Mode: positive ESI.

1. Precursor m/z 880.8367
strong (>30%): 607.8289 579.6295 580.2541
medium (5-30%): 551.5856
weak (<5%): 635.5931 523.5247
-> Tentative composition C55H110NO6+. This scan alone may not settle the call. Elutes at 1750 s.

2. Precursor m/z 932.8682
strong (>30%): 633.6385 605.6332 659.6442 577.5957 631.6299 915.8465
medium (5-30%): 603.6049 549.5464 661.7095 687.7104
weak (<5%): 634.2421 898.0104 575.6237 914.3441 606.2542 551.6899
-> Tentative composition C59H114NO6+. Elutes at 1744 s.

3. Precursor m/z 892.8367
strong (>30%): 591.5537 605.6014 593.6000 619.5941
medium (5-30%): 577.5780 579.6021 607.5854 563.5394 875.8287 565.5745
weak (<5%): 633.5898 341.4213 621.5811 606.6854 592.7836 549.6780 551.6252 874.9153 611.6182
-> The ion is C56H110NO6+. This scan alone may not settle the call. Elutes at 1737 s.

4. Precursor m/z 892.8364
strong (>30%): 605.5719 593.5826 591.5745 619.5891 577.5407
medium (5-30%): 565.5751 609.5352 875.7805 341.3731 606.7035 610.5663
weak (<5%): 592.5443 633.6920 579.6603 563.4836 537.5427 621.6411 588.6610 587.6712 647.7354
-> The ion is C56H110NO6+. This scan alone may not settle the call. Elutes at 1729 s.

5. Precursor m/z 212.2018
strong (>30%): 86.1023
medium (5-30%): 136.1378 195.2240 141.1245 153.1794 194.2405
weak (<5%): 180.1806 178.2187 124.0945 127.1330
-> Tentative composition C13H26NO+. Some main peaks are unassigned, so the spectrum may be mixed. Elutes at 1753 s.

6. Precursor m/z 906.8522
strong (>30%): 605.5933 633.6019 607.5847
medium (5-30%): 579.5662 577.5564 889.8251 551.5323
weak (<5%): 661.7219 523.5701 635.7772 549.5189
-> Tentative composition C57H112NO6+. Elutes at 1746 s.

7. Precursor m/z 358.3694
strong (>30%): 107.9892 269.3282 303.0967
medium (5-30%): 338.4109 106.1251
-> The ion is C22H48NO2+. Some main peaks are unassigned, so the spectrum may be mixed. Elutes at 1744 s.

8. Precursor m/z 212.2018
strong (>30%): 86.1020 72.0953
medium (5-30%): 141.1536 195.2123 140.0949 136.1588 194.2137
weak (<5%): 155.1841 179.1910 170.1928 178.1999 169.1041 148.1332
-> Tentative composition C13H26NO+. This scan alone may not settle the call. Some main peaks are unassigned, so the spectrum may be mixed. Elutes at 1734 s.

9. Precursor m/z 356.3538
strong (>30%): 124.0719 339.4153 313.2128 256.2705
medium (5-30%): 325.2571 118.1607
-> The ion is C22H46NO2+. Some main peaks are unassigned, so the spectrum may be mixed. Elutes at 1749 s.

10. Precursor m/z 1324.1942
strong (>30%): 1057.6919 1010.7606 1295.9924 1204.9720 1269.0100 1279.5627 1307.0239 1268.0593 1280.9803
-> The ion is C90H156NaO4+. This ion alone may not settle the call. Some main peaks are unassigned, so the spectrum may be mixed. Elutes at 1747 s.

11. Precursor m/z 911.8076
strong (>30%): 911.8083 [C57H108NaO6+ precursor]
medium (5-30%): 627.5355 [C39H72NaO4+] 605.5534 [C39H73O4+] 607.5689 [C39H75O4+] 629.5509 [C39H74NaO4+]
weak (<5%): 655.5666 [C41H76NaO4+] 633.5844 [C41H77O4+] 599.5045 [C37H68NaO4+] 577.5222 [C37H69O4+] 579.5370 [C37H71O4+] 601.5201 628.5389 606.5563 95.0880 265.2543 [C18H33O+] 109.1039 267.2698 [C18H35O+] 608.5731 630.5530 97.1036 634.5865 551.5062 [C35H67O4+] 239.2379 [C16H31O+] 656.5712 573.4869
-> Ion C57H108NaO6+, likely [M+Na]+ of C57H108O6; structure open. Elutes at 1747 s.

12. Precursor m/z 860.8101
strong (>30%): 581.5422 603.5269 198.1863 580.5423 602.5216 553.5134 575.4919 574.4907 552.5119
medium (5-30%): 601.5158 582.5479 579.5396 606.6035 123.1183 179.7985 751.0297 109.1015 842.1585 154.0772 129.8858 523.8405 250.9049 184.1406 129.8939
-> Tentative composition C55H106NO5+. Elutes at 1729 s.

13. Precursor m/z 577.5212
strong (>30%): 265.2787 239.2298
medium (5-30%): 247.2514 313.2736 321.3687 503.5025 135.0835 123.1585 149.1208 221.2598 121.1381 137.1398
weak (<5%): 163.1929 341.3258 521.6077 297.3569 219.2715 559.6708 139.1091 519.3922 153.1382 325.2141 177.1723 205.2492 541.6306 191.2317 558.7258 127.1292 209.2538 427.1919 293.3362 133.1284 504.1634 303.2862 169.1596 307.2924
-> Tentative composition C37H69O4+. Some main peaks are unassigned, so the spectrum may be mixed. Elutes at 1733 s.

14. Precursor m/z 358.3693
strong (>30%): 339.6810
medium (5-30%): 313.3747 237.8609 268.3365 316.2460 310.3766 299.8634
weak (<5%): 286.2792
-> Tentative composition C22H48NO2+. Some main peaks are unassigned, so the spectrum may be mixed. Elutes at 1753 s.

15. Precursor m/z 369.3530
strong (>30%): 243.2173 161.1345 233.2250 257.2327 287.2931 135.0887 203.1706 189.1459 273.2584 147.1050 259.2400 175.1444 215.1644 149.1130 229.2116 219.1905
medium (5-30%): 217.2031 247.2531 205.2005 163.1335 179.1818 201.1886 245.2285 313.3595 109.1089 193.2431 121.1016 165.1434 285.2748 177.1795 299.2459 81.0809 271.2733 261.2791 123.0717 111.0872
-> Tentative composition C27H45+. This scan alone may not settle the call. Some main peaks are unassigned, so the spectrum may be mixed. Elutes at 1744 s.

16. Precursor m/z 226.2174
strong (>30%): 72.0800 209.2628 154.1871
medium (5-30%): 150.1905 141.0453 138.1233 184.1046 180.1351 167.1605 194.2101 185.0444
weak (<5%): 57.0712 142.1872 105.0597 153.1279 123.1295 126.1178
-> Tentative composition C14H28NO+. This scan alone may not settle the call. Some main peaks are unassigned, so the spectrum may be mixed. Elutes at 1736 s.

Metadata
Species: Homo sapiens
Instrument: LTQ Orbitrap Velos
Study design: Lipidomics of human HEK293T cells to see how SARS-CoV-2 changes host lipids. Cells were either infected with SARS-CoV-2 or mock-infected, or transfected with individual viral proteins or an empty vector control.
Time: 48 h
Material: cells
Strain: HEK293T
Treatment: viral protein NSP13 plasmid
Title: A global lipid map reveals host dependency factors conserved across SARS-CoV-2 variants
